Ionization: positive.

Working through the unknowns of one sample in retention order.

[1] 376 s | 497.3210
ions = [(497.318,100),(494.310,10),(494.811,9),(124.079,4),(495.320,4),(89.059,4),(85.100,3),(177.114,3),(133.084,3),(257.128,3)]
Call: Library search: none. No confident formula. By mass alone: 89.059 C4H9O2+.

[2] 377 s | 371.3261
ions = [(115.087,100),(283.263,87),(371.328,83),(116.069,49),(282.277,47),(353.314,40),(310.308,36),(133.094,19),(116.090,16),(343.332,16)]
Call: Ion formula probably C21H43N2O3+. A better scan would help confirm this.

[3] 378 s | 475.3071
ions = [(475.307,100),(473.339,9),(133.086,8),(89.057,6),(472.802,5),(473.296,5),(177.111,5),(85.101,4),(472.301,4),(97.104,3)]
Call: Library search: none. No confident formula. By mass alone: 133.086 C6H13O3+, 85.101 C6H13+.

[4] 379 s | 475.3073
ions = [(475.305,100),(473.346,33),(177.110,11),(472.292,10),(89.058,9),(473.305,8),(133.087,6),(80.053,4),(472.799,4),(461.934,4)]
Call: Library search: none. No confident formula.

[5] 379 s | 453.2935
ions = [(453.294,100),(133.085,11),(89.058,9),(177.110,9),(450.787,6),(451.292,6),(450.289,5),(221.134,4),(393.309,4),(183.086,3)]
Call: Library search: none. No confident formula.

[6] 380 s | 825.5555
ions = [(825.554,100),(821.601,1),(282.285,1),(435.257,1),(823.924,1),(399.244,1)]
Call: Ion formula probably C40H82NaO15+. This ion alone may not settle the call.

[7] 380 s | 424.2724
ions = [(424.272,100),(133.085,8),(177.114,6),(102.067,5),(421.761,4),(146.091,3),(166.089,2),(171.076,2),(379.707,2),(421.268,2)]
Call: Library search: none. No confident formula. By mass alone: 171.076 C7H11N2O3+, 146.091 C5H12N3O2+.

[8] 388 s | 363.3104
ions = [(363.308,100,"C20H43O5+ (precursor)"),(195.122,89,"C8H19O5+ (loss of C12H24)"),(89.059,86),(133.085,58),(177.110,16),(85.100,16),(169.195,13,"C12H25+ (loss of C8H18O5)"),(257.250,11),(340.219,10),(113.131,10)]
Call: Tentatively 3,6,9,12-Tetraoxatetracosan-1-ol, CCCCCCCCCCCCOCCOCCOCCOCCO or a related isomer (C20H42O5, [M+H]+). Likely class: Organooxygen compounds.
Chance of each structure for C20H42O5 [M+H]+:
3,6,9,12-Tetraoxatetracosan-1-ol, CCCCCCCCCCCCOCCOCCOCCOCCO 0.40
none of these 0.60

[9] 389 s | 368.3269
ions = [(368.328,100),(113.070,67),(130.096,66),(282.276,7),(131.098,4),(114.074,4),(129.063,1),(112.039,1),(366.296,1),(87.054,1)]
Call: Ion formula probably C21H42N3O2+. This ion alone may not settle the call.

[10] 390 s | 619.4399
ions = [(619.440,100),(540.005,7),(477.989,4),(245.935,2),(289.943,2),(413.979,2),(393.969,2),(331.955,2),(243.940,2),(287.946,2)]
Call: Ion formula probably C31H64NaO10+. This ion alone may not settle the call.

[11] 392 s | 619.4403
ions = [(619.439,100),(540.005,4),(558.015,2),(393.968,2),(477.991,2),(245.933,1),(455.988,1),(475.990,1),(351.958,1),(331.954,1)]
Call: Ion formula probably C31H64NaO10+. This ion alone may not settle the call.

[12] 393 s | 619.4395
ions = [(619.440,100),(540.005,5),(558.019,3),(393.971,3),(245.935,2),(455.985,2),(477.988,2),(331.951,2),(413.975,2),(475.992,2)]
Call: Ion formula probably C31H64NaO10+. This ion alone may not settle the call.

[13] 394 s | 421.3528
ions = [(239.148,100,"C10H23O6+ (loss of C13H26)"),(421.352,61,"C23H49O6+ (precursor)"),(133.085,40),(89.059,40),(177.111,12),(99.116,11),(240.149,11),(183.208,8),(85.101,8,"C6H13+"),(86.105,6)]
Call: Likely formula C23H48O6 ([M+H]+, ion C23H49O6+). A better scan would help confirm this.
Chance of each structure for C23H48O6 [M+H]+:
2-[2-[2-[2-(2-tridecoxyethoxy)ethoxy]ethoxy]ethoxy]ethanol, CCCCCCCCCCCCCOCCOCCOCCOCCOCCO 0.34
CCCCCCCOCCOCCOCCOCCOCCOCCCCCC 0.03
CCCCCCCCOCCOCCOCCOCCOCCOCCCCC 0.03
CCCCCCCCC(CCCC)OCCOCCOCCOCCOCCO 0.03
none of these 0.57

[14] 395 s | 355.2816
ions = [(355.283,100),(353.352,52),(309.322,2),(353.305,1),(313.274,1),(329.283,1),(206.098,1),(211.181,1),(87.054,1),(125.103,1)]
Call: The ion is C19H40NaO4+. This ion alone may not settle the call.

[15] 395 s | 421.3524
ions = [(239.148,100,"C10H23O6+ (loss of C13H26)"),(421.352,61,"C23H49O6+ (precursor)"),(89.058,45),(133.085,36),(177.112,26),(183.209,13),(127.147,12,"C9H19+"),(419.309,10),(85.099,10),(240.154,7)]
Call: Likely formula C23H48O6 ([M+H]+, ion C23H49O6+). A better scan would help confirm this.
Chance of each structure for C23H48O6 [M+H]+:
2-[2-[2-[2-(2-tridecoxyethoxy)ethoxy]ethoxy]ethoxy]ethanol, CCCCCCCCCCCCCOCCOCCOCCOCCOCCO 0.34
CCCCCCCOCCOCCOCCOCCOCCOCCCCCC 0.03
CCCCCCCCOCCOCCOCCOCCOCCOCCCCC 0.03
CCCCCCCCC(CCCC)OCCOCCOCCOCCOCCO 0.03
none of these 0.57

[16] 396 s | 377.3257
ions = [(195.121,100,"C8H19O5+ (loss of C13H26)"),(377.325,54,"C21H45O5+ (precursor)"),(89.058,46),(133.084,19),(85.102,16,"C6H13+"),(177.111,9),(99.113,8),(107.071,6),(127.150,5),(196.122,5)]
Call: Likely formula C21H44O5 ([M+H]+, ion C21H45O5+). A better scan would help confirm this.
Chance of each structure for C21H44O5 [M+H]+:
2-[2-[2-(2-tridecoxyethoxy)ethoxy]ethoxy]ethanol, CCCCCCCCCCCCCOCCOCCOCCOCCO 0.28
1-[2-[2-[2-(2-pentoxyethoxy)ethoxy]ethoxy]ethoxy]octane, CCCCCCCCOCCOCCOCCOCCOCCCCC 0.03
1-[2-[2-[2-(2-hexoxyethoxy)ethoxy]ethoxy]ethoxy]heptane, CCCCCCCOCCOCCOCCOCCOCCCCCC 0.03
none of these 0.66

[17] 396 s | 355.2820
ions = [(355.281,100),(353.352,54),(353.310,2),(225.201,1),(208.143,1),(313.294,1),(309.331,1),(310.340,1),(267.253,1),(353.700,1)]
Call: The ion is C19H40NaO4+. This ion alone may not settle the call.

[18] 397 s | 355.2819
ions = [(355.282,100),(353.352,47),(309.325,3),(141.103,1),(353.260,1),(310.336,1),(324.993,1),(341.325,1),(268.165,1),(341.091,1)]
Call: The ion is C19H40NaO4+. This ion alone may not settle the call.

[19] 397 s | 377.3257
ions = [(195.123,100,"C8H19O5+ (loss of C13H26)"),(377.322,41,"C21H45O5+ (precursor)"),(133.085,40),(89.058,27),(183.213,14),(151.091,11),(196.130,10),(99.118,7,"C7H15+"),(107.070,6,"C4H11O3+"),(177.114,6)]
Call: Likely formula C21H44O5 ([M+H]+, ion C21H45O5+). A better scan would help confirm this.
Chance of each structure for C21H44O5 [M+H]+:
2-[2-[2-(2-tridecoxyethoxy)ethoxy]ethoxy]ethanol, CCCCCCCCCCCCCOCCOCCOCCOCCO 0.28
1-[2-[2-[2-(2-pentoxyethoxy)ethoxy]ethoxy]ethoxy]octane, CCCCCCCCOCCOCCOCCOCCOCCCCC 0.03
1-[2-[2-[2-(2-hexoxyethoxy)ethoxy]ethoxy]ethoxy]heptane, CCCCCCCOCCOCCOCCOCCOCCCCCC 0.03
none of these 0.66

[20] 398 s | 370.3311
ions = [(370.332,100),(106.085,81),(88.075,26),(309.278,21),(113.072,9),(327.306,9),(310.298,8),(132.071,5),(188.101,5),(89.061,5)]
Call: The ion is C22H44NO3+.

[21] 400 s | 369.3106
ions = [(131.081,100,"C5H11N2O2+"),(369.311,92,"C21H41N2O3+ (precursor)"),(114.054,37),(113.070,5,"C5H9N2O+"),(132.084,5),(106.085,2),(115.056,1),(239.238,1),(95.084,1)]
Call: The ion is C21H41N2O3+. A better scan would help confirm this.
Chance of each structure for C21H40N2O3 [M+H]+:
N-[3-(oxaldehydoylamino)propyl]hexadecanamide, CCCCCCCCCCCCCCCC(=O)NCCCNC(=O)C=O 0.15
none of these 0.85

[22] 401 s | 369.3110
ions = [(131.081,100,"C5H11N2O2+"),(369.311,87,"C21H41N2O3+ (precursor)"),(114.054,39,"C5H8NO2+"),(132.083,6),(113.070,4,"C5H9N2O+"),(115.057,2),(282.278,1)]
Call: The ion is C21H41N2O3+. A better scan would help confirm this.
Chance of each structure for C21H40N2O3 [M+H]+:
N-[3-(oxaldehydoylamino)propyl]hexadecanamide, CCCCCCCCCCCCCCCC(=O)NCCCNC(=O)C=O 0.15
none of these 0.85

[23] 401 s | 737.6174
ions = [(369.311,100,"C21H41N2O3+"),(131.081,43,"C5H11N2O2+"),(370.315,26),(114.054,10,"C5H8NO2+"),(735.492,7),(371.312,3),(132.085,3),(113.070,2),(351.301,1),(370.262,1)]
Call: Ion formula probably C42H81N4O6+.

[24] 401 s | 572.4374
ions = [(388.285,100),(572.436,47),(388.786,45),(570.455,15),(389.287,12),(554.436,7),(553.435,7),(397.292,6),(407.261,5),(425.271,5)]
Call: Ion formula probably C28H62NO10+. This spectrum alone may not be enough to confirm it. Some main peaks are unassigned, so the spectrum may be mixed.

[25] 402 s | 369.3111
ions = [(131.080,100,"C5H11N2O2+"),(369.311,84,"C21H41N2O3+ (precursor)"),(114.054,35,"C5H8NO2+"),(132.084,6),(113.070,4),(115.057,1)]
Call: The ion is C21H41N2O3+. A better scan would help confirm this.
Chance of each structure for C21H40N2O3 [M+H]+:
N-[3-(oxaldehydoylamino)propyl]hexadecanamide, CCCCCCCCCCCCCCCC(=O)NCCCNC(=O)C=O 0.15
none of these 0.85

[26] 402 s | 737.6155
ions = [(369.311,100,"C21H41N2O3+"),(131.080,41,"C5H11N2O2+"),(370.315,23),(114.054,9,"C5H8NO2+"),(735.485,5),(371.318,3),(132.082,2),(113.069,2),(392.293,1),(239.233,1)]
Call: Ion formula probably C42H81N4O6+.

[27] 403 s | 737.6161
ions = [(369.312,100,"C21H41N2O3+"),(131.080,49,"C5H11N2O2+"),(370.314,24),(114.055,15,"C5H8NO2+"),(735.485,10),(371.317,2),(132.085,2),(391.293,2),(113.062,2),(131.053,1)]
Call: Ion formula probably C42H81N4O6+. This ion alone may not settle the call.

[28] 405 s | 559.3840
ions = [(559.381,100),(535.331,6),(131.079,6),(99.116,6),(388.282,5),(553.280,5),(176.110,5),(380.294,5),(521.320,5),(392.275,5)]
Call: Ion formula probably C28H56NaO9+. A better scan would help confirm this.

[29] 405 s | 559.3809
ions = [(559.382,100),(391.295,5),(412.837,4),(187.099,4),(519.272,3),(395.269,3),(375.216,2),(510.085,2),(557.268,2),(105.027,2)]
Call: Ion formula probably C28H56NaO9+. A better scan would help confirm this.

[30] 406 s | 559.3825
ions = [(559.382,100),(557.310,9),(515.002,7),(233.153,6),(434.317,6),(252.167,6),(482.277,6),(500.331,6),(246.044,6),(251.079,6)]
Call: Ion formula probably C28H56NaO9+. A better scan would help confirm this.
